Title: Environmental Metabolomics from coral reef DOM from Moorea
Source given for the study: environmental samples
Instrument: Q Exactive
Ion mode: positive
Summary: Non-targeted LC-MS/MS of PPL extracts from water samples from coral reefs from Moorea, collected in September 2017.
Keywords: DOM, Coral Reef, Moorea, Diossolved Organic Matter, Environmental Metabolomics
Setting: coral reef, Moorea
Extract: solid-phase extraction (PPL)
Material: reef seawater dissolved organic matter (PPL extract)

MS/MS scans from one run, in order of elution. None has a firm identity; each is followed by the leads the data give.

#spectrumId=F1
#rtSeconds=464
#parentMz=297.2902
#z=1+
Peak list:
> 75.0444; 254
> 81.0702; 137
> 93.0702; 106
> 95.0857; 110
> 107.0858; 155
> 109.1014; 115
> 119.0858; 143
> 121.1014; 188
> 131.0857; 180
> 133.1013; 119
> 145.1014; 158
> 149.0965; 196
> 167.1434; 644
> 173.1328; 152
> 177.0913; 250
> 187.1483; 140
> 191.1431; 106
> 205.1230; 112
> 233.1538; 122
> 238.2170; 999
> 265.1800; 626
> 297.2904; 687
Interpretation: Losses from the precursor: C3H9N to 238.2170. By mass alone: 167.1434 C11H19O+, 109.1014 C8H13+, 95.0857 C7H11+, 93.0702 C7H9+, 81.0702 C6H9+, 75.0444 C3H7O2+. No confident formula. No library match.

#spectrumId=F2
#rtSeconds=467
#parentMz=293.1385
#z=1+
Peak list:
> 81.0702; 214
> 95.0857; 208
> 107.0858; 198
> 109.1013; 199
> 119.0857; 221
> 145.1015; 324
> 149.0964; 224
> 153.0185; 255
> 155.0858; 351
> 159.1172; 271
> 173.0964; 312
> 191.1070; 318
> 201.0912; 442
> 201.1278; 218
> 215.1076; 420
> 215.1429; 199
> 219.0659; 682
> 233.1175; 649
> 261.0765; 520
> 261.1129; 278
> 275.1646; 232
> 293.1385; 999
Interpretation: Ion formula probably C16H21O5+.
Chance of each structure for C16H20O5 [M+H]+: Methoxyamericanolide A, COC12CC(C)C34OC3CC3(C)OC34CC1=C(C)C(=O)O2, p=16%; COC(=O)CC1C(C)=CCC2C(=O)C=C(OC)C(=O)C21C, p=6%; something else, p=78%
Assigned peaks: 81.0702: C6H9+; 95.0857: C7H11+; 107.0858: C8H11+; 109.1013: C8H13+; 119.0857: C9H11+; 145.1015: C11H13+; 149.0964: C10H13O+; 153.0185: C7H5O4+; 155.0858: C12H11+; 159.1172: C12H15+; 173.0964: C12H13O+; 191.1070: C12H15O2+; 201.0912: C13H13O2+ loss of C3H8O3; 201.1278: C14H17O+ loss of C2H4O4; 215.1076: C14H15O2+ loss of C2H6O3; 215.1429: C15H19O+ loss of CH2O4; 219.0659: C12H11O4+ loss of C4H10O; 233.1175: C14H17O3+ loss of C2H4O2; 261.1129: C15H17O4+ loss of CH4O; 293.1385: C16H21O5+ (precursor)

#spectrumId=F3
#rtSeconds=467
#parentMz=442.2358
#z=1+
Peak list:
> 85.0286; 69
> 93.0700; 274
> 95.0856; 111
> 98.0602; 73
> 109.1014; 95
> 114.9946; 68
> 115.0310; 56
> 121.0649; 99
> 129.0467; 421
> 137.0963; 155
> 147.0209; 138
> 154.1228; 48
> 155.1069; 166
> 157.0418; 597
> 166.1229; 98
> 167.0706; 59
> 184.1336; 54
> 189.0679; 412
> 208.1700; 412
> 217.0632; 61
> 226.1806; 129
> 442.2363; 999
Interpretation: Ion formula probably C23H37ClNO5+.
Assigned peaks: 85.0286: C4H5O2+; 93.0700: C7H9+; 95.0856: C7H11+; 98.0602: C5H8NO+; 109.1014: C8H13+; 114.9946: C5H4ClO+; 115.0310: C6H8Cl+; 121.0649: C8H9O+; 129.0467: C7H10Cl+; 137.0963: C9H13O+; 147.0209: C6H8ClO2+; 154.1228: C9H16NO+; 155.1069: C9H15O2+; 157.0418: C8H10ClO+; 166.1229: C10H16NO+; 167.0706: C9H11O3+; 184.1336: C10H18NO2+; 189.0679: C9H14ClO2+; 208.1700: C13H22NO+; 217.0632: C10H14ClO3+; 226.1806: C13H24NO2+; 442.2363: C23H37ClNO5+ (precursor)

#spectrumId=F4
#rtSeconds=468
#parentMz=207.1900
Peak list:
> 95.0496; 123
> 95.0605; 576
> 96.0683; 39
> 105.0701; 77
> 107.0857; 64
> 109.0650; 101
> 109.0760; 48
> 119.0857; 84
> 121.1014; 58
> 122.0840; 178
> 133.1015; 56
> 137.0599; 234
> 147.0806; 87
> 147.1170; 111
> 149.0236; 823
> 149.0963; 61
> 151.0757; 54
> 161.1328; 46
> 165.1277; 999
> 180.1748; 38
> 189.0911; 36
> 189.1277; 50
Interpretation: No confident formula. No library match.

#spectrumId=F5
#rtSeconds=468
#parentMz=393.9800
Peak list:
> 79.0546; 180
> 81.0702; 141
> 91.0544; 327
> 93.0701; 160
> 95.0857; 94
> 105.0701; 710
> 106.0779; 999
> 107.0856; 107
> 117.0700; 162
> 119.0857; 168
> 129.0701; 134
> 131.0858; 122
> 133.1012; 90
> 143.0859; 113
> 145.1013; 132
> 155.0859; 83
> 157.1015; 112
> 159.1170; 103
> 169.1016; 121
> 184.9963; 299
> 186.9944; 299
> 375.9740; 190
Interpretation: By mass alone: 169.1016 C13H13+, 159.1170 C12H15+, 157.1015 C12H13+, 155.0859 C12H11+, 145.1013 C11H13+, 143.0859 C11H11+, 133.1012 C10H13+, 131.0858 C10H11+, 129.0701 C10H9+, 119.0857 C9H11+, 117.0700 C9H9+, 107.0856 C8H11+, 105.0701 C8H9+, 95.0857 C7H11+, 93.0701 C7H9+, 91.0544 C7H7+, 81.0702 C6H9+, 79.0546 C6H7+. Often a marker: 91.0544 (benzyl or tropylium); isomers are possible. Ranked ion formulas (unconfirmed): C10H14NNaO8PS2+ (80% of fragment height). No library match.

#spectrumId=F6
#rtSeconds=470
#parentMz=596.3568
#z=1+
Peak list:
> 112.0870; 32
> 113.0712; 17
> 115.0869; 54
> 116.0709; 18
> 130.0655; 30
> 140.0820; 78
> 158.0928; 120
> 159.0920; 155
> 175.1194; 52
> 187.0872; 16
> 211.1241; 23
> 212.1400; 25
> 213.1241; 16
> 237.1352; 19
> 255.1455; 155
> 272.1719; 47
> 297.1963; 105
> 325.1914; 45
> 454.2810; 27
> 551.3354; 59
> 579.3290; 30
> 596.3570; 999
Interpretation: Tentatively kahalalide D, CC(C)CCCC1CC(=O)NC(Cc2c[nH]c3ccccc23)C(=O)N2CCCC2C(=O)NC(CCCN=C(N)N)C(=O)O1 or a related isomer (C31H45N7O5, [M+H]+).
Chance of each structure for C31H45N7O5 [M+H]+: kahalalide D, CC(C)CCCC1CC(=O)NC(Cc2c[nH]c3ccccc23)C(=O)N2CCCC2C(=O)NC(CCCN=C(N)N)C(=O)O1, p=52%; something else, p=48%
Assigned peaks: 112.0870: C5H10N3+; 113.0712: C5H9N2O+; 115.0869: C5H11N2O+; 116.0709: C5H10NO2+; 130.0655: C9H8N+; 140.0820: C6H10N3O+; 158.0928: C6H12N3O2+; 159.0920: C10H11N2+; 175.1194: C6H15N4O2+; 187.0872: C11H11N2O+; 211.1241: C14H15N2+; 212.1400: C10H18N3O2+; 213.1241: C10H17N2O3+; 237.1352: C11H17N4O2+; 255.1455: C11H19N4O3+; 272.1719: C11H22N5O3+; 297.1963: C19H25N2O+; 325.1914: C20H25N2O2+; 454.2810: C25H36N5O3+; 551.3354: C30H43N6O4+ loss of CH3NO; 579.3290: C31H43N6O5+ loss of NH3; 596.3570: C31H46N7O5+ (precursor)

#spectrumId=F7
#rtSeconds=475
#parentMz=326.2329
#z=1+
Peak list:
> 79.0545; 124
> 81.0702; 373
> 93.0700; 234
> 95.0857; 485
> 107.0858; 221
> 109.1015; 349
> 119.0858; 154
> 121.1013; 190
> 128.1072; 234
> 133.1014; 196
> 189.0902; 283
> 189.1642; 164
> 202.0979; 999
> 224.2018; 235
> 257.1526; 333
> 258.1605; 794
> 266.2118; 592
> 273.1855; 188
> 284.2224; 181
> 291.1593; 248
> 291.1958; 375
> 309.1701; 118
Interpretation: The ion is C18H32NO4+. A better scan would help confirm this.
Assigned peaks: 79.0545: C6H7+; 81.0702: C6H9+; 93.0700: C7H9+; 95.0857: C7H11+; 107.0858: C8H11+; 109.1015: C8H13+; 119.0858: C9H11+; 121.1013: C9H13+; 128.1072: C7H14NO+; 133.1014: C10H13+; 189.1642: C14H21+; 224.2018: C14H26NO+; 266.2118: C16H28NO2+ loss of C2H4O2; 273.1855: C18H25O2+ loss of 2 H2O + NH3; 284.2224: C16H30NO3+ loss of C2H2O; 291.1958: C18H27O3+ loss of H2O + NH3

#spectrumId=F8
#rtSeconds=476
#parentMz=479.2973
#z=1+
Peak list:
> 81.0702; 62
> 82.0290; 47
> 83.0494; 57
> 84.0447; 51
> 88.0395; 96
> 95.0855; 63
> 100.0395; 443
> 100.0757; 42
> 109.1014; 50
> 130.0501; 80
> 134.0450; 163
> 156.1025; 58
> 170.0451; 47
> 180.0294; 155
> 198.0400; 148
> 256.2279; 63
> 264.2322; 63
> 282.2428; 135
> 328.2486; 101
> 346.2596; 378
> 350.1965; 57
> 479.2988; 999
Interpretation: Ion formula probably C22H43N2O9+.
Assigned peaks: 81.0702: C6H9+; 82.0290: C4H4NO+; 83.0494: C5H7O+; 84.0447: C4H6NO+; 88.0395: C3H6NO2+; 95.0855: C7H11+; 100.0395: C4H6NO2+; 100.0757: C5H10NO+; 109.1014: C8H13+; 130.0501: C5H8NO3+; 134.0450: C4H8NO4+; 156.1025: C8H14NO2+; 170.0451: C7H8NO4+; 180.0294: C8H6NO4+; 198.0400: C8H8NO5+; 256.2279: C15H30NO2+; 264.2322: C17H30NO+; 282.2428: C17H32NO2+; 328.2486: C18H34NO4+; 346.2596: C18H36NO5+; 350.1965: C19H28NO5+; 479.2988: C22H43N2O9+ (precursor)
